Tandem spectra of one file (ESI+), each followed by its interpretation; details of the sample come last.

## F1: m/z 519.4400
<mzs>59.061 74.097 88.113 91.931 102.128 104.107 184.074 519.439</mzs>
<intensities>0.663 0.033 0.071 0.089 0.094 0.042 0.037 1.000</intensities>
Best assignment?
The ion is C31H60NaO4+. This ion alone may not settle the call. Elutes at 312 s.

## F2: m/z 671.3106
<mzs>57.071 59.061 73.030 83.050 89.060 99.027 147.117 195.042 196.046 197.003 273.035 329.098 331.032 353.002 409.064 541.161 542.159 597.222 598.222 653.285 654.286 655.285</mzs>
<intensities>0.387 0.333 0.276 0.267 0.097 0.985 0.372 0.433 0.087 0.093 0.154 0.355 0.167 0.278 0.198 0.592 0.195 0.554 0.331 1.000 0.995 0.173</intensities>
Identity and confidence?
Neutral losses: NH3 to 654.286. By mass alone: 147.117 C11H15+, 89.060 C4H9O2+, 73.030 C3H5O2+, 59.061 C2H7N2+, 57.071 C4H9+. Elutes at 312 s.

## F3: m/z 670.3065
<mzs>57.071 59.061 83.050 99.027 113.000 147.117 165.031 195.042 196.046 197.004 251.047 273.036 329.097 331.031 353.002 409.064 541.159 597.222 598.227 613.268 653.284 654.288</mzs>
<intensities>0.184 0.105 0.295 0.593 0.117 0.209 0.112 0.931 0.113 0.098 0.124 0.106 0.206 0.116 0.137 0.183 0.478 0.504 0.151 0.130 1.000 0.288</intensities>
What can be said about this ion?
Neutral losses: NH3 to 653.284. By mass alone: 147.117 C11H15+, 59.061 C2H7N2+, 57.071 C4H9+. Elutes at 312 s.

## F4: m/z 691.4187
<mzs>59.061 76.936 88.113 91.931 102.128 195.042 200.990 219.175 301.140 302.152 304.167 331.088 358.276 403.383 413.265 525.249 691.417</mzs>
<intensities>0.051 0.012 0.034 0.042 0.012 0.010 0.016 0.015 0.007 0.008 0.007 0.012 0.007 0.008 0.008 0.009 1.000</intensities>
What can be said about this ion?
Tentative composition C40H60NaO8+. This scan alone may not settle the call. Elutes at 313 s.

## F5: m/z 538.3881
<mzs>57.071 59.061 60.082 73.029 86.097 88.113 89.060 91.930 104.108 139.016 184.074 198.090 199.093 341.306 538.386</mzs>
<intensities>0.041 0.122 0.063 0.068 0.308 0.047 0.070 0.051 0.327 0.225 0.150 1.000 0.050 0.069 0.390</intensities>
<label>"C4H9+" "" "C3H10N+" "C3H5O2+" "C5H12N+" "C5H14N+" "" "" "C5H14NO+" "C3H8O4P+" "C5H15NO4P+" "C6H17NO4P+" "" "C21H41O3+" "precursor"</label>
What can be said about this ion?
Likely formula C27H56NO7P ([M+H]+, ion C27H57NO7P+). Likely class: Glycerophospholipids. Elutes at 313 s.
Chance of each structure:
  CCCCCCCCCCCCCCCCOCC(COP(=O)(OC)OCC[N+](C)(C)C)OC(C)=O as [M]+: 12%
  CCCCCCCCCCCCCCCCCC(=O)OCC(O)COP(=O)([O-])OCCC[N+](C)(C)C as [M+H]+: 5%
  CCCCCCCCCCCCCCCCCC(=O)OCC(COP(=O)(O)OCC[N+](C)(C)C)OC as [M+H]+: 3%
  other: 80%

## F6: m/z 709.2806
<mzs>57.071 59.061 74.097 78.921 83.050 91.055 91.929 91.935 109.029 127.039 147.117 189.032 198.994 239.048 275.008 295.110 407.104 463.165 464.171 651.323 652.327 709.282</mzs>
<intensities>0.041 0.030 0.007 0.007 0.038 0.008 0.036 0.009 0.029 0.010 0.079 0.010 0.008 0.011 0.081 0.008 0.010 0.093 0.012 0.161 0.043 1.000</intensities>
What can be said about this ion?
By mass alone: 147.117 C11H15+, 83.050 C5H7O+, 59.061 C2H7N2+, 57.071 C4H9+. Elutes at 314 s.

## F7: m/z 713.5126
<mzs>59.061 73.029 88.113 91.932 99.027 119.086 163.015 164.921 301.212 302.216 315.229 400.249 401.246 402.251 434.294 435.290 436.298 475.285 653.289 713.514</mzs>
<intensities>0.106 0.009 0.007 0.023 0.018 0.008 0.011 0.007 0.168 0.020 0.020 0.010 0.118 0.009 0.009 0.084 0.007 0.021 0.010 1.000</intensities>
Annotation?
By mass alone: 73.029 C3H5O2+, 59.061 C2H7N2+. Elutes at 314 s.

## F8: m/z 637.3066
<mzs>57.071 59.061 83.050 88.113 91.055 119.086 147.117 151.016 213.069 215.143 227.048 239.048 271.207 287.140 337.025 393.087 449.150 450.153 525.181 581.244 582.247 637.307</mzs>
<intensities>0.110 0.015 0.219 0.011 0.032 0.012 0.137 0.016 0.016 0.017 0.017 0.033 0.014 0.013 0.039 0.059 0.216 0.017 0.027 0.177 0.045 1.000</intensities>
<label>"C4H9+" "" "C5H7O+" "" "C7H7+" "C9H11+" "C11H15+" "C4H8O4P+" "C10H14O3P+" "" "C10H12O4P+" "C11H12O4P+" "C19H27O+" "" "C11H15O8P2+" "C15H23O8P2+" "C19H31O8P2+" "" "C25H35O8P2+" "C29H43O8P2+" "" "precursor"</label>
What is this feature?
Tentative composition C33H51O8P2+. Elutes at 314 s.

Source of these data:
Organism or sample type: Homo sapiens
Acquired on: Q-Exactive
Preparation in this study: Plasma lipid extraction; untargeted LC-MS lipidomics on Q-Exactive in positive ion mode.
Material: plasma
Method: positive mode LC-MS, Q-Exactive
Clinical group: normal control
Project: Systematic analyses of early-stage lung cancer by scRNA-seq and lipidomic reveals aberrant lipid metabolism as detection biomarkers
